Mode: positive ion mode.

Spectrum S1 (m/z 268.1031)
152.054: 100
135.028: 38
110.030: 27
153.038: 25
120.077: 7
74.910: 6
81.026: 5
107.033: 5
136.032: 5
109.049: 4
Likely formula C10H13N5O4 ([M+H]+, ion C10H14N5O4+). A better scan would help confirm this. Estimated probability 0.78. Retention time: 1.0 min.
Structure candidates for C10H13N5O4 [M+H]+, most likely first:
Nc1nc(=O)c2ncn(C3OC(CO)CC3O)c2[nH]1 (0.11)
Oxetanocin G, N=c1nc(O)c2ncn(C3OC(CO)C3CO)c2[nH]1 (0.04)
2'-Deoxyguanosine, N=c1nc(O)c2ncn(C3CC(O)C(CO)O3)c2[nH]1 (0.03)
none of these (0.82)
Peaks:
107.033 C3H7O4+ loss of C7H7N5
109.049 C3H9O4+ loss of C7H5N5
120.077 C3H10N3O2+ loss of C7H4N2O2

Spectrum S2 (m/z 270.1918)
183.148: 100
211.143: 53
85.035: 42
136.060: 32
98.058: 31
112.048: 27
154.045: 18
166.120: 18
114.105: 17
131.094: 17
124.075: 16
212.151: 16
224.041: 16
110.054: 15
Unknown. Retention time: 2.7 min.

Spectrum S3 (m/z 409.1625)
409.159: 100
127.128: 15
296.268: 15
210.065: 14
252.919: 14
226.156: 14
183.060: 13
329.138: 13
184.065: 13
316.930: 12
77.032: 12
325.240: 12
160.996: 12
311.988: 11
Ion formula probably C22H26NaO6+. A better scan would help confirm this. Some main peaks are unassigned, so the spectrum may be mixed. Retention time: 5.6 min.

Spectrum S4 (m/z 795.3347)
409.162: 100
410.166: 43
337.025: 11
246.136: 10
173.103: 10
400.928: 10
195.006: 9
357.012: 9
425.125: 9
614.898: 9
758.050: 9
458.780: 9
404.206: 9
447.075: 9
Ion formula probably C44H52NaO12+. This ion alone may not settle the call. Estimated probability 0.67. Retention time: 5.6 min.
Peaks:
425.125 C23H21O8+

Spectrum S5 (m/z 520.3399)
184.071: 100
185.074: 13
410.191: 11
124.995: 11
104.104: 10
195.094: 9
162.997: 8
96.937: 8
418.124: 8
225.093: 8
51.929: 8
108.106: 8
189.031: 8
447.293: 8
Tentatively the lipid LPC 18:2 (C26H50NO7P, [M+H]+). Estimated probability 0.57. Retention time: 6.4 min.
Peaks:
189.031 C7H10O4P+

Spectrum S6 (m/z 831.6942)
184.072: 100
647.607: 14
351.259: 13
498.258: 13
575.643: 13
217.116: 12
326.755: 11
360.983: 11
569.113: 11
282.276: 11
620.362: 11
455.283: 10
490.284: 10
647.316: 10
Tentatively the lipid SM 42:0;O4 (C47H97N2O8P, [M+H-H2O]+). Estimated probability 0.57. Retention time: 6.7 min.
Peaks:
217.116 C9H17N2O4+
575.643 C41H83+

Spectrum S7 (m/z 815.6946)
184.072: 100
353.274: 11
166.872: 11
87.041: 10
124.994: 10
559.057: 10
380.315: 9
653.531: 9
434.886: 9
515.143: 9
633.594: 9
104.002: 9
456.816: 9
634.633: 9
Tentatively the lipid SM 42:1;O2 (C47H95N2O6P, [M+H]+). Estimated probability 0.57. Retention time: 6.9 min.
Peaks:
380.315 C23H42NO3+

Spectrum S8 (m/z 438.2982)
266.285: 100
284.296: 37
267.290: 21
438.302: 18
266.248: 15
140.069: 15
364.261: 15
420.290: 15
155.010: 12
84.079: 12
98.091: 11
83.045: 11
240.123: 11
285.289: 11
Tentatively the lipid LPE O-16:1 (C21H44NO6P, [M+H]+). Estimated probability 0.57. Retention time: 6.9 min.
Peaks:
140.069 C7H10NO2+
155.010 C3H8O5P+
266.248 C17H32NO+ loss of C4H13O5P
266.285 C18H36N+ loss of C3H9O6P
284.296 C18H38NO+ loss of C3H7O5P
364.261 C18H39NO4P+ loss of C3H6O2

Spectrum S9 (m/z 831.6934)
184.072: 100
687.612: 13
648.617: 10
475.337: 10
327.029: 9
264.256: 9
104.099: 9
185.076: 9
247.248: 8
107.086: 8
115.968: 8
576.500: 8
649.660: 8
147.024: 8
Ion formula probably C47H96N2O7P+. Retention time: 7.2 min.
Peaks:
107.086 C8H11+
649.660 C42H85N2O2+ loss of C5H11O5P

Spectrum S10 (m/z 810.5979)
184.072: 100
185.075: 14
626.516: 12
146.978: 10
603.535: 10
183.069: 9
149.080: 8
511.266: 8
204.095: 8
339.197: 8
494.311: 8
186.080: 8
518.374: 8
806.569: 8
Likely formula C46H84NO8P ([M+H]+, ion C46H85NO8P+). Estimated probability 0.95. Retention time: 7.3 min.
Peaks:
149.080 C6H13O4+
518.374 C31H53NO3P+
603.535 C39H71O4+

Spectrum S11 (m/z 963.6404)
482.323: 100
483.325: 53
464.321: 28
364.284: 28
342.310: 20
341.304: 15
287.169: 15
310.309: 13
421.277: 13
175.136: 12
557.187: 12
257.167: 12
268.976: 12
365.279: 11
Ion formula probably C46H97N2O14P2+. A better scan would help confirm this. Estimated probability 0.71. Retention time: 7.4 min.
Peaks:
310.309 C20H40NO+
364.284 C22H38NO3+
557.187 C17H39N2O14P2+

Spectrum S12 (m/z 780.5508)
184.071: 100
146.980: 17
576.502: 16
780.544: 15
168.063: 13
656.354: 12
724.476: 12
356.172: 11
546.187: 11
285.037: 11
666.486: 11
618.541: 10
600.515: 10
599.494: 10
Probably PC 36:5, C44H78NO8P, as [M+H]+. Estimated probability 0.74. Retention time: 7.5 min.

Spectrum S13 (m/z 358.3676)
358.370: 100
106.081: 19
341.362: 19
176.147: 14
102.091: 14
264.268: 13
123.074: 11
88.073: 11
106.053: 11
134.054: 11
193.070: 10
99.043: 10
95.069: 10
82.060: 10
Ion formula probably C22H48NO2+. Retention time: 7.7 min.

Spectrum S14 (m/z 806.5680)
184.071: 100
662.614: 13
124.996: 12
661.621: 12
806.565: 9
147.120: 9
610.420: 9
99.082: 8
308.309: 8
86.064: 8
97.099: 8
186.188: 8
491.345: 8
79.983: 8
Ion formula C46H81NO8P+; adduct and structure open. Retention time: 7.7 min.

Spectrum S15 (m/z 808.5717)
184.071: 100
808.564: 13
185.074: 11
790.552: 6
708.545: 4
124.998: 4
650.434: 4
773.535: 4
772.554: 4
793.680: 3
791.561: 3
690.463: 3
Likely formula C42H82NO11P ([M+H]+, ion C42H83NO11P+). Class: Glycerophospholipids. Estimated probability 0.72. Retention time: 7.8 min.
Structure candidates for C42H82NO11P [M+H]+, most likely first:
CCCCCCCCCCCCCCCC(=O)OCC(COP(=O)([O-])OCC[N+](C)(C)C)OC(=O)CCCCCCCC1OOC(CCCCCCCC)O1 (0.44)
none of these (0.56)
Peaks:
790.552 C42H81NO10P+ loss of H2O
808.564 C42H83NO11P+ precursor

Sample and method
Species named by the depositors: Homo sapiens
Instrument: maXis
Preparation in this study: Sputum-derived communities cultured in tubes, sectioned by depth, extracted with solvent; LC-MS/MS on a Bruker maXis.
Treatment: untreated
Material: sputum culture section
Data set: 3D WinCF Tubes
